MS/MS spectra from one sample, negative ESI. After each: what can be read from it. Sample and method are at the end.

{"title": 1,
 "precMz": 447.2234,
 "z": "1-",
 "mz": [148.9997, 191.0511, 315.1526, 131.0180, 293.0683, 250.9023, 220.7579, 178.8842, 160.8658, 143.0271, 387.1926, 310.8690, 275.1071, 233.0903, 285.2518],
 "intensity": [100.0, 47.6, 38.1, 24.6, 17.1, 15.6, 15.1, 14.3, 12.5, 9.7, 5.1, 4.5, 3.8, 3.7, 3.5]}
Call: Best ion formula, uncertain: C21H35O10-. A better scan would help confirm this. Much of the strong signal is not assigned to this ion. Elutes at 53.3 min. Energy setting: 35.

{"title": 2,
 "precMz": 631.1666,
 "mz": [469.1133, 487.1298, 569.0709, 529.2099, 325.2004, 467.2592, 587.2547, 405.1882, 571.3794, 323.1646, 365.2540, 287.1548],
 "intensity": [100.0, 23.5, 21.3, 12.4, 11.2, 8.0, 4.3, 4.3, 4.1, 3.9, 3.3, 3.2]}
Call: Best ion formula, uncertain: C30H31O15-. A better scan would help confirm this. Elutes at 54.0 min. Energy setting: 35.
Fragment ions: 469.1133 C24H21O10-

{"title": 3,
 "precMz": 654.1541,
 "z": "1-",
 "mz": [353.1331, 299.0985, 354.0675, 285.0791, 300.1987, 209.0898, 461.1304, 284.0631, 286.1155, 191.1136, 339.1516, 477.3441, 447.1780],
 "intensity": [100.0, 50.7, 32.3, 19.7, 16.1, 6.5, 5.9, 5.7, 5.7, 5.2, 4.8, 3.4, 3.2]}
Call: Best ion formula, uncertain: C32H28F3N4O4S2-. What was isolated is the M+1 isotope of that ion. Elutes at 54.2 min. Energy setting: 35.

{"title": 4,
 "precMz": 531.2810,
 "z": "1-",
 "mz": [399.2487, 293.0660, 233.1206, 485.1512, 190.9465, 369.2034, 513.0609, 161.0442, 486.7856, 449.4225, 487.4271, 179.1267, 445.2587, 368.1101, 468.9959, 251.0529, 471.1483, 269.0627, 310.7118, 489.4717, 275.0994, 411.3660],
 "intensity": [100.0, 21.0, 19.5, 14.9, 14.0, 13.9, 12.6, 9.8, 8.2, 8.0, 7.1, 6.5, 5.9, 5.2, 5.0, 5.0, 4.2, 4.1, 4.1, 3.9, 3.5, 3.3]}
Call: Best ion formula, uncertain: C26H43O11-. This ion alone may not settle the call. Much of the strong signal is not assigned to this ion. Elutes at 54.7 min. Energy setting: 35.

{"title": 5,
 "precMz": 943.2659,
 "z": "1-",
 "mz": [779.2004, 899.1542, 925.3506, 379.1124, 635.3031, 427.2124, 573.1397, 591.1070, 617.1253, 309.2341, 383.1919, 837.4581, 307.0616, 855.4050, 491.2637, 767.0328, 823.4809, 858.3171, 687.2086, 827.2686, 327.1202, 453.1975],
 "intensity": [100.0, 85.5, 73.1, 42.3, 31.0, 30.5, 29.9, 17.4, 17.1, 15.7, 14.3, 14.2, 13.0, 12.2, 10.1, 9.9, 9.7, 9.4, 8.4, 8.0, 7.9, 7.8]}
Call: Best ion formula, uncertain: C48H47O20-. Elutes at 55.2 min. Energy setting: 35.
Fragment ions: 307.0616 C18H11O5- | 379.1124 C29H15O- | 383.1919 C16H31O10- | 427.2124 C25H31O6- | 573.1397 C31H25O11- | 635.3031 C40H43O7- | 687.2086 C37H35O13- | 779.2004 C42H35O15-

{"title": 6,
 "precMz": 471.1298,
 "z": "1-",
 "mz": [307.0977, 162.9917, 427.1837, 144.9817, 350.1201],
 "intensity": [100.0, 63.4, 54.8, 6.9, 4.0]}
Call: The ion is C24H23O10-. A better scan would help confirm this. Much of the strong signal is not assigned to this ion. Elutes at 55.9 min. Energy setting: 35.

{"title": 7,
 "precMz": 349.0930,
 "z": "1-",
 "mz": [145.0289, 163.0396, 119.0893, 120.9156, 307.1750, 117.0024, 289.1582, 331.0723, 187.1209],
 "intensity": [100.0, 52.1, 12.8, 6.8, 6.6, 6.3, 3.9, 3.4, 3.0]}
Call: Best ion formula, uncertain: C17H17O8-. Elutes at 55.9 min. Energy setting: 35.
Fragment ions: 145.0289 C9H5O2- | 163.0396 C9H7O3-

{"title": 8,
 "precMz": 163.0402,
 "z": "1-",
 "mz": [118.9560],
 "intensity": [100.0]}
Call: Best ion formula, uncertain: C9H7O3-. A better scan would help confirm this. Much of the strong signal is not assigned to this ion. The spectrum may be mixed. Elutes at 56.0 min. Energy setting: 35.

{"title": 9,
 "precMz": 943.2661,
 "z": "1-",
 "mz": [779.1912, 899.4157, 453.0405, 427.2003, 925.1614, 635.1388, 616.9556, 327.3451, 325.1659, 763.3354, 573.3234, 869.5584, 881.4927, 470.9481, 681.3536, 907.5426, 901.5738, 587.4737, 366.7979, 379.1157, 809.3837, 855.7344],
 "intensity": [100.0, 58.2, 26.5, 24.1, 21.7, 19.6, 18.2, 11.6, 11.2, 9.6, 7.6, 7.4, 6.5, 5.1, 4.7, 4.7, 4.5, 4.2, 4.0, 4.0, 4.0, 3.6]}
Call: Best ion formula, uncertain: C48H47O20-. A better scan would help confirm this. Elutes at 56.2 min. Energy setting: 35.

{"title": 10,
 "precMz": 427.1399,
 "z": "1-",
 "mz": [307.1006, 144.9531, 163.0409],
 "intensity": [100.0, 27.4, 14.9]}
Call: The ion is C23H23O8-. Elutes at 56.2 min. Energy setting: 35.

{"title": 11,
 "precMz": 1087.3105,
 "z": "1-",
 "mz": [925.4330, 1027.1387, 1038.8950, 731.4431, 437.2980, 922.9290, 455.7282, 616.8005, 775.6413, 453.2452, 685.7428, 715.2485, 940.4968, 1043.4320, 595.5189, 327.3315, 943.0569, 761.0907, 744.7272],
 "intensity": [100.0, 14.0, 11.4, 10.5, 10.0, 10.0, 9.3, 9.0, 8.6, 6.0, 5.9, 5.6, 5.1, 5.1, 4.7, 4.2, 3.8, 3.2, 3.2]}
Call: Best ion formula, uncertain: C54H55O24-. A better scan would help confirm this. Much of the strong signal is not assigned to this ion. Elutes at 56.5 min. Energy setting: 35.

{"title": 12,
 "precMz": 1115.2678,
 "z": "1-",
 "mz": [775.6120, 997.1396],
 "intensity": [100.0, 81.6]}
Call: Best ion formula, uncertain: C54H51O26-. A better scan would help confirm this. Much of the strong signal is not assigned to this ion. Elutes at 56.7 min. Energy setting: 35.

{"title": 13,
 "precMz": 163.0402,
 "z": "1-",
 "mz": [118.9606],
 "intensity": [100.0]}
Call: Best ion formula, uncertain: C9H7O3-. A better scan would help confirm this. Much of the strong signal is not assigned to this ion. Elutes at 57.1 min. Energy setting: 35.

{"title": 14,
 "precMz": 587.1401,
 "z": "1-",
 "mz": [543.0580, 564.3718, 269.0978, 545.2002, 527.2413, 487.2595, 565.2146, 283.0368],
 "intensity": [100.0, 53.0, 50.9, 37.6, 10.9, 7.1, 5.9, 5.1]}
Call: Best ion formula, uncertain: C28H27O14-. This ion alone may not settle the call. Much of the strong signal is not assigned to this ion. Elutes at 57.7 min. Energy setting: 35.

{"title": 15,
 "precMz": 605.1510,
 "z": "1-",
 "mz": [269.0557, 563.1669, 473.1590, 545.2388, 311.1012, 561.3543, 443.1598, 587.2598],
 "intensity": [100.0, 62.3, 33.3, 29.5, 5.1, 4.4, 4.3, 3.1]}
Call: The ion is C28H29O15-. A better scan would help confirm this. Much of the strong signal is not assigned to this ion. Elutes at 57.7 min. Energy setting: 35.

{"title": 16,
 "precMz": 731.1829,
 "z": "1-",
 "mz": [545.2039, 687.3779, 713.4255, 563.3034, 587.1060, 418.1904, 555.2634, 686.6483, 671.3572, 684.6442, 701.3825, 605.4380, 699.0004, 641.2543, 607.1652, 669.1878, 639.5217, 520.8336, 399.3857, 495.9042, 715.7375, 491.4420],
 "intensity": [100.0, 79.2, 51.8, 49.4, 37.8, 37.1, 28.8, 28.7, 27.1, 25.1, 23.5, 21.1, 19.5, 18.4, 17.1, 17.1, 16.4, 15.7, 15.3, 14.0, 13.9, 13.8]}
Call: Best ion formula, uncertain: C34H35O18-. Much of the strong signal is not assigned to this ion. Elutes at 57.9 min. Energy setting: 35.

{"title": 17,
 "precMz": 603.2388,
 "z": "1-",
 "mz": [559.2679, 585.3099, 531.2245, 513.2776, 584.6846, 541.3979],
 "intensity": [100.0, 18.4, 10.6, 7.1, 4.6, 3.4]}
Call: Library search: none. No formula scored well. Elutes at 58.2 min. Energy setting: 35.

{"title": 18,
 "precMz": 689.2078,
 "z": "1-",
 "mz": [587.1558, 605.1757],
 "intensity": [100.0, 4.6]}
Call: Best ion formula, uncertain: C33H37O16-. A better scan would help confirm this. Elutes at 58.5 min. Energy setting: 35.
Fragment ions: 587.1558 C32H27O11-

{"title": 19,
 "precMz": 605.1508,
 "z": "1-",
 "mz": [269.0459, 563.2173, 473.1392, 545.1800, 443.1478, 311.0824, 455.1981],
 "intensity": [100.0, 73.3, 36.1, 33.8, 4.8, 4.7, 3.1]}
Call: Best ion formula, uncertain: C28H29O15-. A better scan would help confirm this. Much of the strong signal is not assigned to this ion. Elutes at 59.0 min. Energy setting: 35.

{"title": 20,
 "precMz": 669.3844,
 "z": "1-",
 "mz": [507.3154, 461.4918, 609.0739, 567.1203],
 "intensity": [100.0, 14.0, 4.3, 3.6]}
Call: Best ion formula, uncertain: C35H57O12-. Elutes at 59.1 min. Energy setting: 35.
Possible structures for C35H58O12 [M-H]- (probability): Pentamycin, CCCCCC(O)C1C(=O)OC(C)C(O)C=CC=CC=CC=CC=C(C)C(O)C(O)C(O)CC(O)CC(O)CC(O)CC(O)CC1O: 0.30 | none of these: 0.70
Fragment ions: 507.3154 C25H47O10-

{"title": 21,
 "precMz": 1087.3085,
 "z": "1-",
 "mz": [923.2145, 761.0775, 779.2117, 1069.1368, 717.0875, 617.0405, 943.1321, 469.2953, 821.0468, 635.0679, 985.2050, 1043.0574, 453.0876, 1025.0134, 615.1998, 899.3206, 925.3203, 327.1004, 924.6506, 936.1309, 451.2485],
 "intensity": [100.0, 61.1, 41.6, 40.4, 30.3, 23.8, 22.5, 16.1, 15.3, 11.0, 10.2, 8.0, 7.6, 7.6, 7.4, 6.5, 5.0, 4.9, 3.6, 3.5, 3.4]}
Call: Best ion formula, uncertain: C54H55O24-. A better scan would help confirm this. Elutes at 59.4 min. Energy setting: 35.

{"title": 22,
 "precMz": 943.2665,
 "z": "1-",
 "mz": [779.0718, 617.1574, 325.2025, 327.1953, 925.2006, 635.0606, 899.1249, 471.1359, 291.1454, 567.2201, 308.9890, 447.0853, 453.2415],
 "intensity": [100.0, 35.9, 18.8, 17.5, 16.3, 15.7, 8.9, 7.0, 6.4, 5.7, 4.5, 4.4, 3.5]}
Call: Best ion formula, uncertain: C48H47O20-. Much of the strong signal is not assigned to this ion. Elutes at 60.2 min. Energy setting: 35.

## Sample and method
Listed for the study as a whole: Petroselinum crispum, blank sample
Acquired on: LTQ-FT (Thermo Fisher Scientific)
Sample metadata: organism: Petroselinum crispum; cultivar: Paramount; tissue: shoot; treatment: greenhouse grown, 15N labeled
Data set: LC-MS analysis of parsley
